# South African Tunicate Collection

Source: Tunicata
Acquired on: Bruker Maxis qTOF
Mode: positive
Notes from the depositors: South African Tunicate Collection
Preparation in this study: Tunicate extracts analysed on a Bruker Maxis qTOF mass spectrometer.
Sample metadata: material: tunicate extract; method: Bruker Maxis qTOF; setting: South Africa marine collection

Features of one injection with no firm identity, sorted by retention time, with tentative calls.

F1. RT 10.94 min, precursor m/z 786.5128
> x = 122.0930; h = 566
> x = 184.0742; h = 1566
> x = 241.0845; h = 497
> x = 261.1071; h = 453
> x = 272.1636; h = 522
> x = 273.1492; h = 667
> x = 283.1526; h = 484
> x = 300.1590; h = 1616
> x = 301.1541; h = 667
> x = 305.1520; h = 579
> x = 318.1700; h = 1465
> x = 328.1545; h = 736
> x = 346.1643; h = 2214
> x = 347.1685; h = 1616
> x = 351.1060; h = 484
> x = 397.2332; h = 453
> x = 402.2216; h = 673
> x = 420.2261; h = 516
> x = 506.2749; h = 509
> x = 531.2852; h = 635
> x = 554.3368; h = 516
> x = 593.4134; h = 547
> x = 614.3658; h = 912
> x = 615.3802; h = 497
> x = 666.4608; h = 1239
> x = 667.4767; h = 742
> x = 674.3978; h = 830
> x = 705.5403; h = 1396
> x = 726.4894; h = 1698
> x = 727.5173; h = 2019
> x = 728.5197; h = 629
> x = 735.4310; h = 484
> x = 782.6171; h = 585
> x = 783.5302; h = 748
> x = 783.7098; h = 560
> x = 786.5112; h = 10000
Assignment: Neutral losses: C2H4O2 to 726.4894.

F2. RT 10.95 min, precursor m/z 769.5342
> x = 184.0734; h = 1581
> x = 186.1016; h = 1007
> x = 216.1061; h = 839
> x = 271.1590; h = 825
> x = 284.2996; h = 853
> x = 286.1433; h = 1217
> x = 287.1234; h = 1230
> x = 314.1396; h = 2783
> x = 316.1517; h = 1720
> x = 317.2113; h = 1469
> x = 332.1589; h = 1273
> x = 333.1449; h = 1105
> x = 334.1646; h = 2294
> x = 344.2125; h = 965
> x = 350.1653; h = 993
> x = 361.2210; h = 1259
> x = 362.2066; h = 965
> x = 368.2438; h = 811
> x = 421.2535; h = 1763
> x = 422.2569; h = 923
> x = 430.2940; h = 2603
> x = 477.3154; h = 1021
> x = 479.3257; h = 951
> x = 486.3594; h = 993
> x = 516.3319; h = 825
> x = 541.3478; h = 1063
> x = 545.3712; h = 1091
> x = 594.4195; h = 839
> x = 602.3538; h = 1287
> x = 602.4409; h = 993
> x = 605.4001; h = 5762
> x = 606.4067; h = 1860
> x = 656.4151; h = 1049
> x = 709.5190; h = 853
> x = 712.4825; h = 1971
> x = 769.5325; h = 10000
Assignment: Neutral losses: C2H4O2 to 709.5190.

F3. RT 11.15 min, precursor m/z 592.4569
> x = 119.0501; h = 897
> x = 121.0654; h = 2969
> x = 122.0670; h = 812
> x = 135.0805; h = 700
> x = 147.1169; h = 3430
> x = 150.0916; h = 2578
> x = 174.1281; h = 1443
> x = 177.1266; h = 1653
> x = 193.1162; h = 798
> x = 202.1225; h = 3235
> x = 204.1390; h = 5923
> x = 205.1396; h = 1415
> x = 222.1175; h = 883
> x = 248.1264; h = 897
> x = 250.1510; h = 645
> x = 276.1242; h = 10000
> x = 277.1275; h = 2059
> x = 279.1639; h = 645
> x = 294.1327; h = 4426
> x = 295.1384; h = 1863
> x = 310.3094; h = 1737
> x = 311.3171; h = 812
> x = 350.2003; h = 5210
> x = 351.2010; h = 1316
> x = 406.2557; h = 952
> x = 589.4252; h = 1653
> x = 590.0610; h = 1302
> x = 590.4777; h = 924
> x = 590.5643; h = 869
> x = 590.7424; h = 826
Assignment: Low-mass fragments fit 174.1281 C12H16N+, 147.1169 C11H15+. Formula candidates: C32H66NO6S+ 0.09.

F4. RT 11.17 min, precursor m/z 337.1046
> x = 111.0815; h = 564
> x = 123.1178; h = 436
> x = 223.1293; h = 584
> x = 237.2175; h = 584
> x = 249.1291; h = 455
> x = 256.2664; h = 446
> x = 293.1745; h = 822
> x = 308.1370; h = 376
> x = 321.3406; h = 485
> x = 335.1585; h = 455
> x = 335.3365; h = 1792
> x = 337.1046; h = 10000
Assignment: Low-mass fragments fit 123.1178 C9H15+, 111.0815 C7H11O+.

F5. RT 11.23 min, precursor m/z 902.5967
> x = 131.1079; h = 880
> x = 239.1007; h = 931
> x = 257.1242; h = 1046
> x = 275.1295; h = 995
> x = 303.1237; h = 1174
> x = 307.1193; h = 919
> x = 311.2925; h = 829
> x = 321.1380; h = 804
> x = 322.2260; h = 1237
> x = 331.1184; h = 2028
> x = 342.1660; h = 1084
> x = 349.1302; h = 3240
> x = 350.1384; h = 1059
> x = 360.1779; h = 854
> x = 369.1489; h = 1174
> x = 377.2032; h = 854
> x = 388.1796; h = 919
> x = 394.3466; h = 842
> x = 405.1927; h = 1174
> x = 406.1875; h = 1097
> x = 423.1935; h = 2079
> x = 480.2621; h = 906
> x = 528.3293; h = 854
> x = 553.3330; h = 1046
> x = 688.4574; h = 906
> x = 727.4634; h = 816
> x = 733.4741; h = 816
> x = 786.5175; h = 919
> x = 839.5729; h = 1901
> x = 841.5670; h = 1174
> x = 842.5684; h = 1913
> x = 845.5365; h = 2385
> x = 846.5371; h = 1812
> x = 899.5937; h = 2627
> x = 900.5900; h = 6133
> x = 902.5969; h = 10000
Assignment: Neutral losses: C4H8 to 846.5371. Low-mass fragments fit 131.1079 C7H15O2+.

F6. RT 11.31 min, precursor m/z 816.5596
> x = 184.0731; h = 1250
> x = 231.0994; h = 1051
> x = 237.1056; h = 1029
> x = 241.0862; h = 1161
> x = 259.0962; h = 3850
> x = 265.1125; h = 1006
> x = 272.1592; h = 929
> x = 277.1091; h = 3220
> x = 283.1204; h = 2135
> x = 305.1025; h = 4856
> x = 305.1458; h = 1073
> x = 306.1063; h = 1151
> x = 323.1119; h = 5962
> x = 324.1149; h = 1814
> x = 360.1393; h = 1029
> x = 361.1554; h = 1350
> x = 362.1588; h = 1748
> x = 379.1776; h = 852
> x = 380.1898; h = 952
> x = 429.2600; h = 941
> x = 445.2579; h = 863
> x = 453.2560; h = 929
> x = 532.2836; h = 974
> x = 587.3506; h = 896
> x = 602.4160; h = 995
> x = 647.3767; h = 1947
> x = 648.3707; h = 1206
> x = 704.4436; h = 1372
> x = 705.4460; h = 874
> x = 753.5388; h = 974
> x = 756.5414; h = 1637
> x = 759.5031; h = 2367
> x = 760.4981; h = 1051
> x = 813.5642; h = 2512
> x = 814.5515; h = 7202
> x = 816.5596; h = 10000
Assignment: Neutral losses: C4H8 to 760.4981, C2H4O2 to 756.5414.

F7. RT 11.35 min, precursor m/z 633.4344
> x = 189.0923; h = 500; annotation = C12H13O2+
> x = 207.0910; h = 471
> x = 298.1430; h = 549
> x = 337.1177; h = 366
> x = 374.3992; h = 558
> x = 396.2277; h = 558
> x = 409.1818; h = 789; annotation = C19H30NaO8+
> x = 410.1919; h = 424
> x = 415.8594; h = 424
> x = 465.2401; h = 462
> x = 503.3031; h = 424; annotation = C27H44NaO7+
> x = 521.3076; h = 3821; annotation = C27H46NaO8+
> x = 522.3079; h = 924
> x = 523.3290; h = 693
> x = 558.9037; h = 558
> x = 631.4584; h = 876
> x = 631.6149; h = 481
> x = 633.4355; h = 10000; annotation = precursor
Assignment: Ion formula probably C35H62NaO8+. This scan alone may not settle the call.

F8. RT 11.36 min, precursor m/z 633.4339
> x = 146.1148; h = 249
> x = 147.0819; h = 355; annotation = C10H11O+
> x = 254.1242; h = 436
> x = 297.0621; h = 368
> x = 322.7156; h = 374
> x = 335.1087; h = 249
> x = 353.1180; h = 411
> x = 365.1990; h = 305; annotation = C20H29O6+
> x = 372.2126; h = 405
> x = 409.1831; h = 885; annotation = C19H30NaO8+
> x = 410.2192; h = 243
> x = 411.1909; h = 324
> x = 467.2674; h = 417
> x = 521.3069; h = 2622; annotation = C27H46NaO8+
> x = 522.3160; h = 617
> x = 523.3167; h = 536
> x = 629.5718; h = 268
> x = 630.5408; h = 392
> x = 631.4473; h = 505
> x = 631.5204; h = 255
> x = 631.6091; h = 349
> x = 633.4341; h = 10000; annotation = precursor
Assignment: Ion formula probably C35H62NaO8+. This scan alone may not settle the call.

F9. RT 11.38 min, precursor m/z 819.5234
> x = 213.0903; h = 724
> x = 215.1065; h = 329
> x = 241.0858; h = 551
> x = 259.0960; h = 1039
> x = 261.1131; h = 406; annotation = C15H17O4+
> x = 265.1070; h = 627
> x = 277.1080; h = 1281; annotation = C15H17O5+
> x = 278.1084; h = 351
> x = 283.1166; h = 1130
> x = 287.0920; h = 1056; annotation = C16H15O5+
> x = 293.1731; h = 770
> x = 305.1027; h = 1926
> x = 306.1020; h = 598
> x = 316.1560; h = 315
> x = 323.1138; h = 4387; annotation = C16H19O7+
> x = 324.1180; h = 478
> x = 333.1712; h = 446; annotation = C19H25O5+
> x = 334.1660; h = 321
> x = 362.1575; h = 843
> x = 379.1745; h = 677
> x = 587.3561; h = 326; annotation = C32H52NaO8+
> x = 643.4175; h = 415; annotation = C36H60NaO8+
> x = 644.4134; h = 443
> x = 645.4236; h = 323
> x = 647.3796; h = 606; annotation = C34H56NaO10+
> x = 699.4805; h = 834
> x = 707.3951; h = 316; annotation = C36H60NaO12+
> x = 756.5413; h = 989
> x = 757.5394; h = 624
> x = 759.5015; h = 1780; annotation = C42H72NaO10+
> x = 760.5068; h = 1233
> x = 761.5140; h = 735; annotation = C42H74NaO10+
> x = 762.5197; h = 349
> x = 816.5599; h = 4197
> x = 817.5623; h = 2964
> x = 819.5233; h = 10000; annotation = precursor
Assignment: Ion C44H76NaO12+, likely [M+Na]+ of C44H76O12; structure open.

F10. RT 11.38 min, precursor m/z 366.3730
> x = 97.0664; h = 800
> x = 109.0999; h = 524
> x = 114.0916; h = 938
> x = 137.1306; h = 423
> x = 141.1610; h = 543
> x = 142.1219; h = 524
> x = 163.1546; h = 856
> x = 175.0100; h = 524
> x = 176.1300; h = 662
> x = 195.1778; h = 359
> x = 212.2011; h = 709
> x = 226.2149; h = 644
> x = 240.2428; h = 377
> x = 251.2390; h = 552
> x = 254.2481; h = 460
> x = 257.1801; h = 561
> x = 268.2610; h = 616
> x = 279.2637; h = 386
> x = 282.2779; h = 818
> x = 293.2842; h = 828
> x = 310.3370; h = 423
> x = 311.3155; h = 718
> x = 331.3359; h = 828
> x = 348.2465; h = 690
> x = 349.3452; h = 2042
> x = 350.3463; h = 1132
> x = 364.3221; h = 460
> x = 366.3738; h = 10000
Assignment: Probably FA 24:1 amide, C24H47NO, as [M+H]+.

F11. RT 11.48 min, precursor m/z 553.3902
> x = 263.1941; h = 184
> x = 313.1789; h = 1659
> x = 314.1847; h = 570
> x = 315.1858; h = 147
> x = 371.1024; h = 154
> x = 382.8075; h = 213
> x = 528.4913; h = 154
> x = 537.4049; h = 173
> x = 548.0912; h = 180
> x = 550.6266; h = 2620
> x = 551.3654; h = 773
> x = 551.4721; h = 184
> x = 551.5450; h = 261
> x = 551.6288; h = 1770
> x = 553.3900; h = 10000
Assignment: Ion formula probably C30H58NaO5S+. This scan alone may not settle the call.

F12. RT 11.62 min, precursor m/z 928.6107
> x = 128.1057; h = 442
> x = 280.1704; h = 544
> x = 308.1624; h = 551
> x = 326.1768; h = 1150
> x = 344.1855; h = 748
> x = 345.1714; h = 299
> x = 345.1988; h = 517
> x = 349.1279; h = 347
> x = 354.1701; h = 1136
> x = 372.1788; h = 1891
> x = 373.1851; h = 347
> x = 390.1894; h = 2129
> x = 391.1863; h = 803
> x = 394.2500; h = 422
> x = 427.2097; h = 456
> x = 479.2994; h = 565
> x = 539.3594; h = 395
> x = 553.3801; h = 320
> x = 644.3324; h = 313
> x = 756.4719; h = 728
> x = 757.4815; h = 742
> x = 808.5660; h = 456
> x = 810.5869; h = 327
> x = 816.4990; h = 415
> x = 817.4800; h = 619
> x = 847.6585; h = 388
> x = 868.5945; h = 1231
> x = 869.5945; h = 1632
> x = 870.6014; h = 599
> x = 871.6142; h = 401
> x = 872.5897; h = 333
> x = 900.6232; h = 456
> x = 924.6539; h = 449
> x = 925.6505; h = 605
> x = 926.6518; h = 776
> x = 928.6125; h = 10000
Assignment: Neutral losses: CO to 900.6232, C2H4O2 to 868.5945.

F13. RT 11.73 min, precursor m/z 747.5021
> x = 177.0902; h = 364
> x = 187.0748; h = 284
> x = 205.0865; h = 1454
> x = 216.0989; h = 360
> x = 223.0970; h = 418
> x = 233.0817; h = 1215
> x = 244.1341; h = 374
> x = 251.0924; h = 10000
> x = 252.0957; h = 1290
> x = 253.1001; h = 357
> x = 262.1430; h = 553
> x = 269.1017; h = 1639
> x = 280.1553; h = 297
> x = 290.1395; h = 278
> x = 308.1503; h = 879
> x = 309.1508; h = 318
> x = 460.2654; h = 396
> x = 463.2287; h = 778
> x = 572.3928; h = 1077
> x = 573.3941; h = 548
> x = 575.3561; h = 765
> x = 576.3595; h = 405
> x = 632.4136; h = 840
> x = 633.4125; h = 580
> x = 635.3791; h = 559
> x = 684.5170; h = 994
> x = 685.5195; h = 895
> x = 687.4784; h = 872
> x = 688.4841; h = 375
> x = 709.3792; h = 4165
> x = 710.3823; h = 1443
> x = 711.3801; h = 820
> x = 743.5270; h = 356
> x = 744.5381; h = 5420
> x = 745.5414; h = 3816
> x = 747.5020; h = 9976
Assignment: Ion formula probably C41H72NaO10+.

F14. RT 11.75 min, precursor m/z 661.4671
> x = 151.0743; h = 128
> x = 161.0604; h = 80; annotation = C10H9O2+
> x = 179.0699; h = 394; annotation = C10H11O3+
> x = 189.0555; h = 102; annotation = C11H9O3+
> x = 197.0806; h = 201; annotation = C10H13O4+
> x = 207.0652; h = 248; annotation = C11H11O4+
> x = 225.0765; h = 1442; annotation = C11H13O5+
> x = 226.0780; h = 158
> x = 265.0665; h = 61
> x = 307.0794; h = 53
> x = 325.0893; h = 118
> x = 377.1930; h = 425; annotation = C19H30NaO6+
> x = 378.2001; h = 91
> x = 419.2049; h = 100; annotation = C21H32NaO7+
> x = 420.1998; h = 50
> x = 434.2489; h = 74
> x = 437.2144; h = 638; annotation = C21H34NaO8+
> x = 438.2204; h = 249
> x = 489.3199; h = 374; annotation = C27H46NaO6+
> x = 490.3230; h = 109
> x = 546.3743; h = 161
> x = 547.3774; h = 61
> x = 549.3398; h = 1553; annotation = C29H50NaO8+
> x = 550.3433; h = 590
> x = 551.3454; h = 190
> x = 601.4429; h = 284; annotation = C35H62NaO6+
> x = 602.4450; h = 134
> x = 658.4994; h = 430
> x = 659.5035; h = 278
> x = 661.4662; h = 10000; annotation = precursor
Assignment: Ion formula probably C37H66NaO8+.

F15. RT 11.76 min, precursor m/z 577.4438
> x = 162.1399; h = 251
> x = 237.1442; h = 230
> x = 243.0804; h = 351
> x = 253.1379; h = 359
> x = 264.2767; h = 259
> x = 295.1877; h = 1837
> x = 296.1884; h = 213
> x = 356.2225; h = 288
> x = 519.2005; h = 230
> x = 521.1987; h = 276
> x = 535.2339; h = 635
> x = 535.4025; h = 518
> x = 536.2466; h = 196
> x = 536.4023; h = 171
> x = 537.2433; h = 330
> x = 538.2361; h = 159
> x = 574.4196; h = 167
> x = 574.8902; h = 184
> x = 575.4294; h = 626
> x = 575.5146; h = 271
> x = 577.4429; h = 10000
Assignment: Ion formula probably C35H61O6+. This scan alone may not settle the call.

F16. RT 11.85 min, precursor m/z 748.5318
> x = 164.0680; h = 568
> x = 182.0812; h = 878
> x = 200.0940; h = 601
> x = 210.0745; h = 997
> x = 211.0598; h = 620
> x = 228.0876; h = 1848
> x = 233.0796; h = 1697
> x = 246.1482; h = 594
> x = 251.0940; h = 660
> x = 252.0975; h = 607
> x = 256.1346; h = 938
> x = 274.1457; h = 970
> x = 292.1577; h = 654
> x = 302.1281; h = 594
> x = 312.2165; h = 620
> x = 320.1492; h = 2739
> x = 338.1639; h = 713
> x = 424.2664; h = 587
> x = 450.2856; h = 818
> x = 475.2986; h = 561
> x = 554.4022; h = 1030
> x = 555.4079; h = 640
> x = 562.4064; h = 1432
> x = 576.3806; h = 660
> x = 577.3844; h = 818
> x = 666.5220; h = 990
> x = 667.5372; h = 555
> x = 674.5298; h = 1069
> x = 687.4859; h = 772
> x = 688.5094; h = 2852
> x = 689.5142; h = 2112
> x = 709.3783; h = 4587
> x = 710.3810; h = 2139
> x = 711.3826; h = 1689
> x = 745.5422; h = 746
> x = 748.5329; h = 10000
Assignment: Neutral losses: C2H4O2 to 688.5094, C2H2O3 to 674.5298.
